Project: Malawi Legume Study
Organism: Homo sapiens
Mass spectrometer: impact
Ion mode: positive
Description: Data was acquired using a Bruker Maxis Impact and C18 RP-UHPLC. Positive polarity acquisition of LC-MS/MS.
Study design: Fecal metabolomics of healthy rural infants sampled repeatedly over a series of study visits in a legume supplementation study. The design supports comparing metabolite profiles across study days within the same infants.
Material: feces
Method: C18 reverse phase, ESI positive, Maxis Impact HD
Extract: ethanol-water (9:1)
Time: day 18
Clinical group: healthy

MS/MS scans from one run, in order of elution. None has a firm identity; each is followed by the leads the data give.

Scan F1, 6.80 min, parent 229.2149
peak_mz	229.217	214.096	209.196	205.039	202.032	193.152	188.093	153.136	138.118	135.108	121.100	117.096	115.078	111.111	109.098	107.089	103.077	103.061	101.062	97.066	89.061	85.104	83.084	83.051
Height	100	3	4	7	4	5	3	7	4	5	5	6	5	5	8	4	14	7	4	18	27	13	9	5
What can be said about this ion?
Likely formula C14H28O2 ([M+H]+, ion C14H29O2+).

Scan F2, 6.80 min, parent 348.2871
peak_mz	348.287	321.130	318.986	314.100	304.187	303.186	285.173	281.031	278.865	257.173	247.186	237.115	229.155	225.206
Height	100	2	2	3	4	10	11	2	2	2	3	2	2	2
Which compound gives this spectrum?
Ion formula probably C22H38NO2+. A better scan would help confirm this.

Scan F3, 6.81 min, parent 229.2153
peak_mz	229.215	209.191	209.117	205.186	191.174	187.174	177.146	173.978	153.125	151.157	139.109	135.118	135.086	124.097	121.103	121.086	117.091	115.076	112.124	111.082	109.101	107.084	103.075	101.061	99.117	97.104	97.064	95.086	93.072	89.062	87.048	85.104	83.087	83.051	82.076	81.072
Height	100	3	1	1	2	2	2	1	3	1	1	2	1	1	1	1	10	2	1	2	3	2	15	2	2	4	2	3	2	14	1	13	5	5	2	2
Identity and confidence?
Composition C14H29O2+; not identified further. A better scan would help confirm this.

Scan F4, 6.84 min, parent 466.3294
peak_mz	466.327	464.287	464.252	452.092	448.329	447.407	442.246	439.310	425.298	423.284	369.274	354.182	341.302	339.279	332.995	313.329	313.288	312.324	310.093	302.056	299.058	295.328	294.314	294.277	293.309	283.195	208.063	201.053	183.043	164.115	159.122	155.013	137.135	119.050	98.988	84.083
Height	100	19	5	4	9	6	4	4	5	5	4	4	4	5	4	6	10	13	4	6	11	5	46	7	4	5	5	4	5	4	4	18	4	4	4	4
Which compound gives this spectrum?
Composition C23H49NO6P+; not identified further. A better scan would help confirm this.

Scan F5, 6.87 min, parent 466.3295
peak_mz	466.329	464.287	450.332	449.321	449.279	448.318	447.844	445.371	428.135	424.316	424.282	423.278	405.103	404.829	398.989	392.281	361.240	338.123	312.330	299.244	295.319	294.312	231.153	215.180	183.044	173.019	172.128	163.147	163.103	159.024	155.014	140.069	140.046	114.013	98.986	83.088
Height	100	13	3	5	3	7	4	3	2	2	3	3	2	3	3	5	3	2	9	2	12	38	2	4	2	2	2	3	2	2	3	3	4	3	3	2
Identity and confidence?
Ion formula probably C23H49NO6P+. Class: Glycerophospholipids.
Fragment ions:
  m/z 98.986 H4O4P+
  m/z 140.046 C3H11NO3P+
  m/z 140.069 C7H10NO2+
  m/z 163.147 C12H19+
  m/z 215.180 C16H23+
  m/z 294.312 C20H40N+
  m/z 424.282 C20H43NO6P+
  m/z 424.316 C21H47NO5P+
  m/z 448.318 C23H47NO5P+
  m/z 466.329 precursor

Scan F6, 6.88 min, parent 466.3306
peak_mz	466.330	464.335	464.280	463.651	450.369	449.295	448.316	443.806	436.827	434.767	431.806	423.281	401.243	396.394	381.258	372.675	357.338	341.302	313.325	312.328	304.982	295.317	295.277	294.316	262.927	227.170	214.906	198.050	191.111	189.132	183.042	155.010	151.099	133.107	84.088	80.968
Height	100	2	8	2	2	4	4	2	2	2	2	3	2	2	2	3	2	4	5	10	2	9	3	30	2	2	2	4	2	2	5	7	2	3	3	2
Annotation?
Ion formula probably C23H49NO6P+. Class: Glycerophospholipids.
Fragment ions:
  m/z 155.010 C3H8O5P+
  m/z 183.042 C5H12O5P+
  m/z 294.316 C20H40N+
  m/z 312.328 C20H42NO+
  m/z 341.302 C21H41O3+
  m/z 357.338 C22H45O3+
  m/z 381.258 C22H38O3P+
  m/z 448.316 C23H47NO5P+
  m/z 466.330 precursor

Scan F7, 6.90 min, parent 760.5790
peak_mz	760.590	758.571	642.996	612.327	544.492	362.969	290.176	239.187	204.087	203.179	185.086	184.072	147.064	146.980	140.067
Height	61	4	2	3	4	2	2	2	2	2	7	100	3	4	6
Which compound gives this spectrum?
Probably PC 34:1, C42H82NO8P, as [M+H]+.
Fragment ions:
  m/z 184.072 C5H15NO4P+
  m/z 544.492 C32H66NO5+
  m/z 760.590 precursor

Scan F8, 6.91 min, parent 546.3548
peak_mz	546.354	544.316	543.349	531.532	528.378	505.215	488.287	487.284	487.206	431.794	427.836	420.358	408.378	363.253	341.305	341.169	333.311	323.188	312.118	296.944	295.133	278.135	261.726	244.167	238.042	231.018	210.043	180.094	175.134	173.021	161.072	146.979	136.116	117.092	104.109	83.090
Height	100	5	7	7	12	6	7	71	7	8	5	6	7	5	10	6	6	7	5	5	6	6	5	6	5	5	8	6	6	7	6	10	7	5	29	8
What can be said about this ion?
A weak lead: LPC 18:0, C26H54NO7P, [M+Na]+.
Fragment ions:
  m/z 117.092 C6H13O2+
  m/z 175.134 C9H19O3+
  m/z 333.311 C21H42NaO+
  m/z 341.169 C14H30O7P+
  m/z 341.305 C21H41O3+
  m/z 408.378 C24H51NNaO2+
  m/z 420.358 C23H51NO3P+
  m/z 487.284 C23H45NaO7P+
  m/z 546.354 precursor

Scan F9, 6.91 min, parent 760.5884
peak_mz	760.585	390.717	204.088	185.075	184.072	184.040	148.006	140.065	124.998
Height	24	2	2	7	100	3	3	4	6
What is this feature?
Likely formula C42H82NO8P ([M+H]+, ion C42H83NO8P+). Class: Glycerophospholipids.
Fragment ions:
  m/z 124.998 C2H6O4P+
  m/z 184.072 C5H15NO4P+
  m/z 760.585 precursor

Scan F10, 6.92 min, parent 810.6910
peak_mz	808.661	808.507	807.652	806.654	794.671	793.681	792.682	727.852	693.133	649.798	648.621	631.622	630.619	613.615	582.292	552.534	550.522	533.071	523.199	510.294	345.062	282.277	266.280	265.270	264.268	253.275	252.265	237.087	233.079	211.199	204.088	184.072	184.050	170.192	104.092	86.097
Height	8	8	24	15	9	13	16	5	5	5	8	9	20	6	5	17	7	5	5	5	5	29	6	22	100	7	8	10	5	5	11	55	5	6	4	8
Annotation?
Precursor loses H2O to 792.682. Fragments with one fitting formula: 170.192 C11H24N+, 86.097 C5H12N+. No formula scored well. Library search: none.

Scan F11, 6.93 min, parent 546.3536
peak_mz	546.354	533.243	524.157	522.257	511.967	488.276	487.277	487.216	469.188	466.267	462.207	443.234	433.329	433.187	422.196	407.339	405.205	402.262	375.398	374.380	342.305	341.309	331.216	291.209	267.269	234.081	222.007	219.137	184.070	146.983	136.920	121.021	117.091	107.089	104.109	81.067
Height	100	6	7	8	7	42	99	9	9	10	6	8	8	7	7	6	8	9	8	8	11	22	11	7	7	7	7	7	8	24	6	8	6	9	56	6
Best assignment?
A weak lead: LPC 18:0, C26H54NO7P, [M+Na]+.
Fragment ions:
  m/z 117.091 C6H13O2+
  m/z 267.269 C18H35O+
  m/z 374.380 C24H49NNa+
  m/z 402.262 C17H41NO7P+
  m/z 405.205 C17H35NaO7P+
  m/z 487.277 C23H45NaO7P+
  m/z 488.276 C22H44NNaO7P+
  m/z 546.354 precursor

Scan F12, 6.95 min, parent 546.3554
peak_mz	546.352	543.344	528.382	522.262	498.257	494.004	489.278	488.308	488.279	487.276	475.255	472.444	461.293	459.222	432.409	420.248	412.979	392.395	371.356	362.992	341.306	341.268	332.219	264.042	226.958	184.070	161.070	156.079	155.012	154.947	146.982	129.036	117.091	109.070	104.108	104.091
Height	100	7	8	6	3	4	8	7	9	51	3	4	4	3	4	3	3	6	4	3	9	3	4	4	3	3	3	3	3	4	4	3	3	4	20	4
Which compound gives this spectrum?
A weak lead: LPC 18:0, C26H54NO7P, [M+Na]+.
Fragment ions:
  m/z 104.108 C5H14NO+
  m/z 117.091 C6H13O2+
  m/z 146.982 C2H5NaO4P+
  m/z 341.306 C21H41O3+
  m/z 371.356 C23H47O3+
  m/z 432.409 C25H54NO4+
  m/z 487.276 C23H45NaO7P+
  m/z 488.308 C23H48NNaO6P+
  m/z 546.352 precursor

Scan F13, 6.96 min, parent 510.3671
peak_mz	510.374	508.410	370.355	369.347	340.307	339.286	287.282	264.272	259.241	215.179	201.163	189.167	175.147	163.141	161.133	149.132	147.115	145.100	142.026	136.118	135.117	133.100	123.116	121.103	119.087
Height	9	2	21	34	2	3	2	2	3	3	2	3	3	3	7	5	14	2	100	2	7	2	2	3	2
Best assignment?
[M+H]+ of C29H52NO4P; probably CC(C)CCCC(C)C1CCC2C3CC=C4CC(OP(=O)(O)OCCN)CCC4(C)C3CCC12C or a near isomer. Class: Steroids and steroid derivatives.
Fragment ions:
  m/z 135.117 C10H15+
  m/z 142.026 C2H9NO4P+
  m/z 147.115 C11H15+
  m/z 149.132 C11H17+
  m/z 161.133 C12H17+
  m/z 510.374 precursor
Chance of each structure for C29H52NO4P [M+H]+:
  CC(C)CCCC(C)C1CCC2C3CC=C4CC(OP(=O)(O)OCCN)CCC4(C)C3CCC12C 0.28
  none of these 0.72

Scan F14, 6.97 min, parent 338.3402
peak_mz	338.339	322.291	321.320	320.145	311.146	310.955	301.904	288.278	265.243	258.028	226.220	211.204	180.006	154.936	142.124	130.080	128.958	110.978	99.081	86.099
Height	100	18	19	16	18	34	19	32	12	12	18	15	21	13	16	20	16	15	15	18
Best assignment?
Ion formula probably C22H44NO+. A better scan would help confirm this.

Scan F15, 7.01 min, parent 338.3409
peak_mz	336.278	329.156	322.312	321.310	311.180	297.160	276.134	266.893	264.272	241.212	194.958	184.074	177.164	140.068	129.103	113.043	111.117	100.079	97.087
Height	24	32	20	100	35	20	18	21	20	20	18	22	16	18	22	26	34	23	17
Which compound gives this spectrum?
Composition C22H44NO+; not identified further. A better scan would help confirm this.
